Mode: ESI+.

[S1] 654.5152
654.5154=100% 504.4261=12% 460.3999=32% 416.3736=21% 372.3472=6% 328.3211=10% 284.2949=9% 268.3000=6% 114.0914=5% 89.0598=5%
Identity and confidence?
Best ion formula, uncertain: C34H72NO10+. This ion alone may not settle the call. tR 576 s.
Peaks: 114.0914: C6H12NO+; 268.3000: C18H38N+; 284.2949: C18H38NO+; 328.3211: C20H42NO2+; 372.3472: C22H46NO3+; 416.3736: C24H50NO4+; 460.3999: C26H54NO5+; 504.4261: C28H58NO6+; 654.5154: C34H72NO10+ precursor

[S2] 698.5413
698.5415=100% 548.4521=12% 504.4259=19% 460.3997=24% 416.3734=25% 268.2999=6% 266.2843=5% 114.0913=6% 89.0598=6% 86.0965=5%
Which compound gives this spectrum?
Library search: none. Formula candidates: C36H76NO11+ (96% of fragment height). Small ions: 114.0913 C6H12NO+, 89.0598 C4H9O2+, 86.0965 C5H12N+. Commonly read as 89.0598 (polyethylene glycol unit), 86.0965 (leucine or isoleucine immonium), though other structures fit. tR 576 s.

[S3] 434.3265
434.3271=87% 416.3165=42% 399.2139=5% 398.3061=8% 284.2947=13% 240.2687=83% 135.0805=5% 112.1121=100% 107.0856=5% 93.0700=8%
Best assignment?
The ion is C26H44NO4+. A better scan would help confirm this. tR 584 s.
Peaks: 93.0700: C7H9+; 107.0856: C8H11+; 112.1121: C7H14N+; 135.0805: C9H11O+; 240.2687: C16H34N+; 284.2947: C18H38NO+; 398.3061: C26H40NO2+ (loss of 2 H2O); 416.3165: C26H42NO3+ (loss of H2O); 434.3271: C26H44NO4+ precursor

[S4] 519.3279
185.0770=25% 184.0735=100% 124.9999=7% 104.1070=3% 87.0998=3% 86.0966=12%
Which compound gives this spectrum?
Likely the lipid LPC 18:3 (C26H48NO7P, [M+H]+). The selected precursor is its M+1 isotope peak. tR 588 s.

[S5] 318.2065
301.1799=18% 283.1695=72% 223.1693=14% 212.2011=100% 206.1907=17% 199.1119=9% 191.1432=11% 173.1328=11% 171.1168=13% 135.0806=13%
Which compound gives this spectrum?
The ion is C19H28NO3+. tR 589 s.
Peaks: 135.0806: C9H11O+; 171.1168: C13H15+; 173.1328: C13H17+; 191.1432: C13H19O+; 199.1119: C14H15O+; 206.1907: C14H24N+; 223.1693: C14H23O2+ (loss of C5H5NO); 283.1695: C19H23O2+ (loss of H2O + NH3); 301.1799: C19H25O3+ (loss of NH3)

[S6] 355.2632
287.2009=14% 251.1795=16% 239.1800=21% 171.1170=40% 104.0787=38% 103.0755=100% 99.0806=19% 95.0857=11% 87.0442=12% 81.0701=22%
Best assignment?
Likely formula C24H34O2 ([M+H]+, ion C24H35O2+). tR 596 s.
Peaks: 81.0701: C6H9+; 87.0442: C4H7O2+; 95.0857: C7H11+; 99.0806: C6H11O+; 103.0755: C5H11O2+; 171.1170: C13H15+; 239.1800: C18H23+; 251.1795: C19H23+; 287.2009: C19H27O2+ (loss of C5H8)

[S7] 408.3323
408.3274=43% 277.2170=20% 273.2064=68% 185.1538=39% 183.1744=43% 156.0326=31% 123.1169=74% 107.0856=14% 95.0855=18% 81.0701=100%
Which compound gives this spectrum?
Best ion formula, uncertain: C21H46NO6+. This ion alone may not settle the call. tR 599 s.
Peaks: 81.0701: C6H9+; 95.0855: C7H11+; 107.0856: C8H11+; 123.1169: C9H15+; 183.1744: C12H23O+; 185.1538: C11H21O2+; 277.2170: C18H29O2+

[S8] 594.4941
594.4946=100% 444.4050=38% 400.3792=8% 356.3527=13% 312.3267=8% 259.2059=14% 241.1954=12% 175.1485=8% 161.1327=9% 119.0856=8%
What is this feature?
Best ion formula, uncertain: C32H68NO8+. tR 600 s.
Peaks: 119.0856: C9H11+; 161.1327: C12H17+; 175.1485: C13H19+; 241.1954: C18H25+; 259.2059: C18H27O+; 312.3267: C20H42NO+; 356.3527: C22H46NO2+; 400.3792: C24H50NO3+; 444.4050: C26H54NO4+; 594.4946: C32H68NO8+ precursor

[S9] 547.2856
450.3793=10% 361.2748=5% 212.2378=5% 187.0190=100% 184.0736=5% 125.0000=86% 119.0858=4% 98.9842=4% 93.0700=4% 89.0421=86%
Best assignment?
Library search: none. Formula candidates: C27H48O7PS+ (91% of fragment height). tR 604 s.

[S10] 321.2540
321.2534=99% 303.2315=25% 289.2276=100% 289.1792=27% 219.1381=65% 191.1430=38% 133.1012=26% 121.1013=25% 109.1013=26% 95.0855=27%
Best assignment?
Likely formula C19H32N2O2 ([M+H]+, ion C19H33N2O2+). tR 605 s.
Peaks: 95.0855: C7H11+; 109.1013: C8H13+; 121.1013: C9H13+; 133.1012: C10H13+; 191.1430: C13H19O+; 219.1381: C14H19O2+; 289.2276: C18H29N2O+ (loss of CH4O); 321.2534: C19H33N2O2+ precursor

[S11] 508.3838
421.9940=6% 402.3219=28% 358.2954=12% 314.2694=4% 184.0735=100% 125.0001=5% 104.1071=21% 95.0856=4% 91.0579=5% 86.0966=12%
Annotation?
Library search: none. No formula scored well. Small ions: 104.1071 C5H14NO+, 86.0966 C5H12N+. Commonly read as 104.1071 (choline), though other structures fit. tR 607 s.

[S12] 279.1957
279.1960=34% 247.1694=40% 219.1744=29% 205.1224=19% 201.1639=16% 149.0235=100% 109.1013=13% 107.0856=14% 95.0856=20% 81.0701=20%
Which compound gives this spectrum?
The ion is C17H27O3+. tR 616 s.
Peaks: 81.0701: C6H9+; 95.0856: C7H11+; 107.0856: C8H11+; 109.1013: C8H13+; 201.1639: C15H21+ (loss of C2H6O3); 205.1224: C13H17O2+ (loss of C4H10O); 219.1744: C15H23O+ (loss of C2H4O2); 247.1694: C16H23O2+ (loss of CH4O); 279.1960: C17H27O3+ precursor

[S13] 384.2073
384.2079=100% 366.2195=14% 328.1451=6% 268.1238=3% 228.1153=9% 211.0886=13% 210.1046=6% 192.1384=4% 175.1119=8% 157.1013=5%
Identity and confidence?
Best ion formula, uncertain: C18H32NaO7+. The selected precursor is its M+1 isotope peak. tR 638 s.

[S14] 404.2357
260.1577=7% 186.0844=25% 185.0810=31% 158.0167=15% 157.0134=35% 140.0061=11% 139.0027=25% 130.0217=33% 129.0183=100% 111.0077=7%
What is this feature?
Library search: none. No formula scored well. Small ions: 157.0134 C6H5O5+, 129.0183 C5H5O4+, 111.0077 C5H3O3+. tR 653 s.

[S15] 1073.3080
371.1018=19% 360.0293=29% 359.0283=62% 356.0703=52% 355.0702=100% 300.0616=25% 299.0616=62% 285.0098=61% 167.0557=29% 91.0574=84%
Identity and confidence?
Reads as siloxane background ion. tR 673 s.

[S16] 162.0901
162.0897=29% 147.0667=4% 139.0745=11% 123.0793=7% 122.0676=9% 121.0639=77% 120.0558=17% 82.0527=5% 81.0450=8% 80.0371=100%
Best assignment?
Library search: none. No formula scored well. Small ions: 120.0558 C6H6N3+. tR 769 s.

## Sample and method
Source given for the study: environmental samples
Acquired on: Q Exactive
Preparation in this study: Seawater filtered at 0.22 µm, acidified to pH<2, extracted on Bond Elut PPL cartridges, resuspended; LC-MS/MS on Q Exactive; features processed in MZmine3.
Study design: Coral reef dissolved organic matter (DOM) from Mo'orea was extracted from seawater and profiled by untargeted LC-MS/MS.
Method: Q Exactive LC-MS/MS, PPL extract
Material: seawater DOM (PPL extract)
Setting: coral reef, Mo'orea
Dataset: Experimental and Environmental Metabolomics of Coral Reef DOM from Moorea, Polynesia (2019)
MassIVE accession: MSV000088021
